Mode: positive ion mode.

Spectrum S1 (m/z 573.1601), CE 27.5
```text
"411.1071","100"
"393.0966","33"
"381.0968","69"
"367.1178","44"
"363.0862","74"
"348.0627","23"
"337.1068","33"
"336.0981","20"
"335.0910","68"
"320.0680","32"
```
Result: Tentatively Justicidinoside B, COc1cc2c(OC)c3c(c(-c4cc5c(cc4OC4OC(CO)C(O)C(O)C4O)OCO5)c2cc1OC)C(=O)OC3 or a related isomer (C28H28O13, [M+H]+).
Annotated peaks: 411.1071 = C22H19O8+; 393.0966 = C22H17O7+; 381.0968 = C21H17O7+; 367.1178 = C21H19O6+; 363.0862 = C21H15O6+; 348.0627 = C20H12O6+•; 337.1068 = C20H17O5+; 335.0910 = C20H15O5+; 320.0680 = C19H12O5+•

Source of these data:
Source given for the study: Rostellularia procumbens
Instrument: Q Exactive
Dataset: Reference metabolome of Rostellularia procumbens, several tissues, redundant spectra removed
